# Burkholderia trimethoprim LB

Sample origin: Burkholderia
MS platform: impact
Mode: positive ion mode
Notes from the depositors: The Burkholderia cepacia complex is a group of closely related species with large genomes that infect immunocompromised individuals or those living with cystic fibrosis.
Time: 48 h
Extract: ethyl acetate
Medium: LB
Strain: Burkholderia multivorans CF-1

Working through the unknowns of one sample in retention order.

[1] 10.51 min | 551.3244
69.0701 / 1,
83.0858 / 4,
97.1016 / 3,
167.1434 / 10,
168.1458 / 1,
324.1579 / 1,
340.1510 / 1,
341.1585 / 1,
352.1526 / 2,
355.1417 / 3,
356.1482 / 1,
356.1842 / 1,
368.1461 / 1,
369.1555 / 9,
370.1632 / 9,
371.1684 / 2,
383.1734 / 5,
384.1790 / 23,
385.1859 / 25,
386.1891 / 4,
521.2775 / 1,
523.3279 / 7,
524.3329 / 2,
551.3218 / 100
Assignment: Losses from the precursor: CO to 523.3279. Fragments with one fitting formula: 167.1434 C11H19O+, 97.1016 C7H13+, 83.0858 C6H11+, 69.0701 C5H9+. No confident formula. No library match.

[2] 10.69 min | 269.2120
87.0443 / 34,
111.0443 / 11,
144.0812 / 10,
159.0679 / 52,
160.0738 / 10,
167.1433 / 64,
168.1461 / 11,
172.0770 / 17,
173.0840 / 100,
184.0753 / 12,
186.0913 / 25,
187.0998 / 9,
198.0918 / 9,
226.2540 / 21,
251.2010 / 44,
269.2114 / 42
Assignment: Ion formula probably C16H29O3+. Another ion of the same compound would help confirm this. Much of the strong signal is not assigned to this ion.

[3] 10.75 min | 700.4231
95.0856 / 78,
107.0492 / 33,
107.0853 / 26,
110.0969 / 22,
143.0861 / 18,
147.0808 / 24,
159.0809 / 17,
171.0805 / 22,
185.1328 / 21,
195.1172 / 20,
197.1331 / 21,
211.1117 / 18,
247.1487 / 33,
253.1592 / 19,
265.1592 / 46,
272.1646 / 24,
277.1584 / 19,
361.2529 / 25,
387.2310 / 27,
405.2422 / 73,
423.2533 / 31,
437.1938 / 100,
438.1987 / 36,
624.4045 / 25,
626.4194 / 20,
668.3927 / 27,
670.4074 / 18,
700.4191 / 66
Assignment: Fragments with one fitting formula: 143.0861 C11H11+, 110.0969 C7H12N+, 107.0853 C8H11+, 107.0492 C7H7O+, 95.0856 C7H11+. No confident formula. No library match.

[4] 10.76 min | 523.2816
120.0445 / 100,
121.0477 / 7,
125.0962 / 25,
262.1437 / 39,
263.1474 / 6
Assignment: Ion formula probably C30H39N2O6+. Class: Benzene and substituted derivatives. (p = 0.80).
Peak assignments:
  262.1437 C15H20NO3+
  125.0962 C8H13O+
  120.0445 C7H6NO+

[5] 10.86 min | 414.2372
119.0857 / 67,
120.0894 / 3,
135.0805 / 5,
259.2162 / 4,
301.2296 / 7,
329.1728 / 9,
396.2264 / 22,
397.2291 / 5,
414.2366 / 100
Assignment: Ion formula probably C21H33N3NaO4+. Another ion of the same compound would help confirm this. (p = 0.72).
Peak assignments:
  414.2366 C21H33N3NaO4+ precursor
  396.2264 C21H31N3NaO3+ (loss of H2O)
  329.1728 C18H26NaO4+ (loss of C3H7N3)
  259.2162 C17H27N2+ (loss of C4H6NNaO4)
  135.0805 C9H11O+
  119.0857 C9H11+

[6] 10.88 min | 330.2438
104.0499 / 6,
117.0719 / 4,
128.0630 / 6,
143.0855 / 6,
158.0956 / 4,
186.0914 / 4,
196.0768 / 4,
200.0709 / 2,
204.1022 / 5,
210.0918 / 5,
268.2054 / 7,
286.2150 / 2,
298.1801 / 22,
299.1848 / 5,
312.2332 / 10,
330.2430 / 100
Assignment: The ion is C21H32NO2+. This scan alone may not settle the call. (p = 0.92).
Peak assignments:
  330.2430 C21H32NO2+ precursor
  312.2332 C21H30NO+ (loss of H2O)
  268.2054 C19H26N+ (loss of C2H6O2)
  204.1022 C12H14NO2+ (loss of C9H18)
  186.0914 C12H12NO+ (loss of C9H20O)
  158.0956 C11H12N+ (loss of C10H20O2)
  143.0855 C11H11+ (loss of C10H21NO2)
  128.0630 C10H8+•
  104.0499 C7H6N+

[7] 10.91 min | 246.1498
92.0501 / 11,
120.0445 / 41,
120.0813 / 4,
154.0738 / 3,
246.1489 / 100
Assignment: C15H20NO2+; most likely C15H19NO2 as [M+H]+. No structure assigned. (p = 0.85).
Peak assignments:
  246.1489 C15H20NO2+ precursor
  120.0813 C8H10N+ (loss of C7H10O2)
  120.0445 C7H6NO+ (loss of C8H14O)
  92.0501 C6H6N+ (loss of C9H14O2)

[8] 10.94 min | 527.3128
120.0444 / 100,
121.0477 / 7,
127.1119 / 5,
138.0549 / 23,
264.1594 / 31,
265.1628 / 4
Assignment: Ion formula probably C30H43N2O6+. (p = 0.81).
Ranked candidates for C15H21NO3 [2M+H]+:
  N-octanoylanthranilic acid, CCCCCCCC(=O)Nc1ccccc1C(=O)O, p=0.26
  octanoyl 2-aminobenzoate, CCCCCCCC(=O)OC(=O)c1ccccc1N, p=0.05
  not listed, p=0.69
Peak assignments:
  264.1594 C15H22NO3+
  138.0549 C7H8NO2+
  127.1119 C8H15O+
  120.0444 C7H6NO+

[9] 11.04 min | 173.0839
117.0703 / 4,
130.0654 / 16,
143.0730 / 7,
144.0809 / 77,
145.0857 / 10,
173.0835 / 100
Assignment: Fragments with one fitting formula: 144.0809 C10H10N+, 130.0654 C9H8N+, 117.0703 C9H9+. Commonly read as 130.0654 (indole methylene), though other structures fit. No confident formula. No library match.

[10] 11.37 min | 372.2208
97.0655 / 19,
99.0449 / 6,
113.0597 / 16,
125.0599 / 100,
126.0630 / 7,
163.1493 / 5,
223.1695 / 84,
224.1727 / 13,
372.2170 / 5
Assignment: Fragments with one fitting formula: 125.0599 C7H9O2+, 113.0597 C6H9O2+. Ranked ion formulas (unconfirmed): C19H34NO4S+ (60% of fragment height). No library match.

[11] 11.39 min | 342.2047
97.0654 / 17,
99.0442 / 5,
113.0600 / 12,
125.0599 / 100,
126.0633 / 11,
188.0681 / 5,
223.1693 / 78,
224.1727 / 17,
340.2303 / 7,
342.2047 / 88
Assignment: C19H29NNaO3+; most likely C19H29NO3 as [M+Na]+. No structure assigned. (p = 0.77).
Ranked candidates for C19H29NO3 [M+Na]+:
  Phe-C10:0, CCCCCCCCCC(=O)NC(Cc1ccccc1)C(=O)O, p=0.30
  not listed, p=0.70
Peak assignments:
  342.2047 C19H29NNaO3+ precursor
  223.1693 C14H23O2+ (loss of C5H6NNaO)
  188.0681 C9H11NNaO2+ (loss of C10H18O)
  125.0599 C7H9O2+
  113.0600 C6H9O2+
  99.0442 C5H7O2+
  97.0654 C6H9O+

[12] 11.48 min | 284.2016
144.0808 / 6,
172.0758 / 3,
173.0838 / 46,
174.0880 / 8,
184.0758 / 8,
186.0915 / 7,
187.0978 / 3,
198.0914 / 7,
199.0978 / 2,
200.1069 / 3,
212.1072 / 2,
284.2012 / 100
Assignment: Tentatively 3-methyl-2-[(E)-non-2-enyl]-1H-quinolin-4-one, CCCCCCC=CCc1[nH]c2ccccc2c(=O)c1C (C19H25NO, [M+H]+). Class: Quinolines and derivatives. (p = 0.62).
Ranked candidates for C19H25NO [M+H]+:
  3-methyl-2-[(E)-non-2-enyl]-1H-quinolin-4-one, CCCCCCC=CCc1[nH]c2ccccc2c(=O)c1C, p=0.62
  2-methyl-3-[(Z)-non-2-enyl]-1H-quinolin-4-one, CCCCCCC=CCc1c(C)[nH]c2ccccc2c1=O, p=0.06
  not listed, p=0.32
Peak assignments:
  284.2012 C19H26NO+ precursor
  212.1072 C14H14NO+ (loss of C5H12)
  200.1069 C13H14NO+ (loss of C6H12)
  198.0914 C13H12NO+ (loss of C6H14)
  186.0915 C12H12NO+ (loss of C7H14)
  184.0758 C12H10NO+ (loss of C7H16)
  173.0838 C11H11NO+•
  172.0758 C11H10NO+ (loss of C8H16)
  144.0808 C10H10N+ (loss of C9H16O)

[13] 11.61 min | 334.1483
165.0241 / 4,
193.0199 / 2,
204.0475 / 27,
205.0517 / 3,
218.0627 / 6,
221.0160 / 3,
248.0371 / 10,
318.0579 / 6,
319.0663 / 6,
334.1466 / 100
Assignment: Ion formula probably C18H24NO3S+. This scan alone may not settle the call. (p = 0.69).
Peak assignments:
  334.1466 C18H24NO3S+ precursor
  248.0371 C12H10NO3S+ (loss of C6H14)
  218.0627 C12H12NOS+ (loss of C6H12O2)
  204.0475 C11H10NOS+ (loss of C7H14O2)
  165.0241 C8H7NOS+•

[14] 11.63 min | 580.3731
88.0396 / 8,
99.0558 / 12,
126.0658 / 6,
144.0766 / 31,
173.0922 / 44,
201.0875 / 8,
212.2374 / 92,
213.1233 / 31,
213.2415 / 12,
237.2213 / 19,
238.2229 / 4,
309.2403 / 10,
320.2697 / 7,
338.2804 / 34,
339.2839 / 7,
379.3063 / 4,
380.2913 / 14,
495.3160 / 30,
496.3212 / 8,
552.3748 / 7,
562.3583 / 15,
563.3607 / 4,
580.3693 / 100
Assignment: Fragments with one fitting formula: 173.0922 C7H13N2O3+, 144.0766 C5H10N3O2+, 126.0658 C5H8N3O+, 99.0558 C4H7N2O+, 88.0396 C3H6NO2+. No confident formula. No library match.

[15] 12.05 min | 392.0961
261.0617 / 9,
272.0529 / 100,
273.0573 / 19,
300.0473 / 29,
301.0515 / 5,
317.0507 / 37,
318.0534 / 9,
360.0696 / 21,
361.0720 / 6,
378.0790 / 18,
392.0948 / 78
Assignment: Ion formula probably C22H18NO4S+. (p = 0.50).
Ranked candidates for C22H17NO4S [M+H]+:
  COC(=O)C(C(=O)OC)c1cc2ccccc2cc1-c1nc2ccccc2s1, p=0.09
  dimethyl 1-dibenzothiophen-3-ylazepine-2,3-dicarboxylate, COC(=O)C1=C(C(=O)OC)N(c2ccc3c(c2)sc2ccccc23)C=CC=C1, p=0.08
  not listed, p=0.83
Peak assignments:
  392.0948 C22H18NO4S+ precursor
  378.0790 C21H16NO4S+ (loss of CH2)
  360.0696 C21H14NO3S+ (loss of CH4O)
  317.0507 C19H11NO2S+•
  300.0473 C19H10NOS+ (loss of C3H8O3)
  272.0529 C18H10NS+ (loss of C4H8O4)
